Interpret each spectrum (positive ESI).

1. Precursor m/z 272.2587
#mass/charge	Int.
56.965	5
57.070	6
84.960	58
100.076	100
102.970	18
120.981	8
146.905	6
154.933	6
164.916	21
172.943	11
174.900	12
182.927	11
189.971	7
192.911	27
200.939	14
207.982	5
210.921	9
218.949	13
Main product ions: 100.076 C5H10NO+, 57.070 C4H9+. Ion C16H34NO2+, likely [M+H]+ of C16H33NO2; structure open. Much of the strong signal is not assigned to this ion. Energy setting: 50.

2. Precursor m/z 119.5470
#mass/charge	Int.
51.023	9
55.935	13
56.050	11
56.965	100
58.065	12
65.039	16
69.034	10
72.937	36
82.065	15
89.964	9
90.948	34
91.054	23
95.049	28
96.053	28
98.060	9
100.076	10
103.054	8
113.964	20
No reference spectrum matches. No confident formula. Energy setting: 60.

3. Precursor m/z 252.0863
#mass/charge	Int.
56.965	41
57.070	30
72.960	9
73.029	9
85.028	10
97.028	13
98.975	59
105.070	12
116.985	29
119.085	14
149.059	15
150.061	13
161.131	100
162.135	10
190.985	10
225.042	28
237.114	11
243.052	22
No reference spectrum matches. No confident formula. Fragments with one fitting formula: 97.028 C5H5O2+, 85.028 C4H5O2+, 73.029 C3H5O2+, 57.070 C4H9+. Energy setting: 40.

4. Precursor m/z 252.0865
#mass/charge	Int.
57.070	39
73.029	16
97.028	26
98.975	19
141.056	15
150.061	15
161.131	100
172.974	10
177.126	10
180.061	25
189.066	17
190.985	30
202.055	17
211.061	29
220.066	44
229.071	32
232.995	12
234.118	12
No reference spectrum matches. No confident formula. Fragments with one fitting formula: 97.028 C5H5O2+, 73.029 C3H5O2+, 57.070 C4H9+. Energy setting: 10.

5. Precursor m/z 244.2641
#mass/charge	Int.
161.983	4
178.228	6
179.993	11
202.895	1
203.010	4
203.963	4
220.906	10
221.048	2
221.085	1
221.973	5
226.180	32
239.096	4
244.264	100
The ion is C15H34NO+. A better scan would help confirm this. Energy setting: 10.

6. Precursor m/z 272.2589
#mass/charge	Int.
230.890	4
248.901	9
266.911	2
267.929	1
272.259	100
Ion formula probably C16H34NO2+. Energy setting: 10.

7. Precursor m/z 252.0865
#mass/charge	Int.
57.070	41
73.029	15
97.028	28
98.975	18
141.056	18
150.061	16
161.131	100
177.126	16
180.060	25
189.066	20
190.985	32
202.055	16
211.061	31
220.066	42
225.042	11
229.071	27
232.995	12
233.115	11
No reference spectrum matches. No confident formula. Fragments with one fitting formula: 97.028 C5H5O2+, 73.029 C3H5O2+, 57.070 C4H9+. Energy setting: 15.

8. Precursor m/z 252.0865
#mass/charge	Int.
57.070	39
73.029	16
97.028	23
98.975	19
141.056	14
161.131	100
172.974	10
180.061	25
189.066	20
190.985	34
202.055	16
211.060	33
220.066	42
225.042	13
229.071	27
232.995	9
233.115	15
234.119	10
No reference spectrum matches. No confident formula. Fragments with one fitting formula: 97.028 C5H5O2+, 73.029 C3H5O2+, 57.070 C4H9+. Energy setting: 20.

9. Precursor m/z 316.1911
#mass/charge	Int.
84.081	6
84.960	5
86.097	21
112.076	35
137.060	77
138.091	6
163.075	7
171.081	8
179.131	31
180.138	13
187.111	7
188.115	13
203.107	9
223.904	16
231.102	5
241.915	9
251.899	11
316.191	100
Fragments: 137.060 C8H9O2+, 112.076 C6H10NO+. Ion C19H26NO3+, likely [M+H]+ of C19H25NO3; structure open. Class: Phenols. Energy setting: 30.
Structure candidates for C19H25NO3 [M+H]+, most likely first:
  COc1cc(CCC=CC=CC(=O)N2CCCCC2)ccc1O (in silico) 0.18
  other 0.82

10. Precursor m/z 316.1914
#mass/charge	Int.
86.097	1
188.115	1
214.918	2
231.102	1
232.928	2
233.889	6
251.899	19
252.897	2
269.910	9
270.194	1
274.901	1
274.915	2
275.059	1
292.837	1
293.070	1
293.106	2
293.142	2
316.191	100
Ion formula probably C19H26NO3+. A better scan would help confirm this. Energy setting: 15.

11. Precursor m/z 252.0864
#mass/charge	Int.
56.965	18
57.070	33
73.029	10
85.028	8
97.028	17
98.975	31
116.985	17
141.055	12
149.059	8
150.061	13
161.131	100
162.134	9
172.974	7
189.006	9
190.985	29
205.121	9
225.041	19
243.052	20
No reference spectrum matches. No confident formula. Fragments with one fitting formula: 97.028 C5H5O2+, 85.028 C4H5O2+, 73.029 C3H5O2+, 57.070 C4H9+. Energy setting: 30.

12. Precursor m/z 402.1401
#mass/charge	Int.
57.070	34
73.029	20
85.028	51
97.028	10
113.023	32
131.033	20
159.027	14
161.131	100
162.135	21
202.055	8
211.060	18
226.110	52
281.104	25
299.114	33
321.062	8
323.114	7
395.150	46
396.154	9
Main product ions: 211.060 C10H11O5+, 113.023 C5H5O3+, 97.028 C5H5O2+, 85.028 C4H5O2+, 73.029 C3H5O2+, 57.070 C4H9+. Ion formula probably C17H24NO10+. Energy setting: 30.

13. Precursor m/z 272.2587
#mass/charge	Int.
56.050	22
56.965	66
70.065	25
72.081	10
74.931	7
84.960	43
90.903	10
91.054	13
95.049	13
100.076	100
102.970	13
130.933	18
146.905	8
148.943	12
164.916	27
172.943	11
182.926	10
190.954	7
Fragment formulas: 100.076 C5H10NO+, 95.049 C6H7O+, 70.065 C4H8N+, 56.050 C3H6N+. Ion C16H34NO2+, likely [M+H]+ of C16H33NO2; structure open. Much of the strong signal is not assigned to this ion. Energy setting: 80.

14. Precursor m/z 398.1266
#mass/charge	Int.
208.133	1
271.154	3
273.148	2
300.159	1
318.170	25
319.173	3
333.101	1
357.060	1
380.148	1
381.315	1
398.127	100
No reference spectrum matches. Candidate ion formulas, none certain: C18H24NO7S+ (score 0.17, explains 53%). Neutral losses: SO3 to 318.170. Energy setting: 10.

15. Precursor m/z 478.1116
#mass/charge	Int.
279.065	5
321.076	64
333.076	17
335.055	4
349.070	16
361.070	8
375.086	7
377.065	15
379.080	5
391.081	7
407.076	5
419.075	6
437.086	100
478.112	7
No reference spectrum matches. Candidate ion formulas, none certain: C23H21NNaO9+ (score 0.37, explains 96%). Energy setting: 15.

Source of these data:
Species named by the depositors: Homo sapiens
Project: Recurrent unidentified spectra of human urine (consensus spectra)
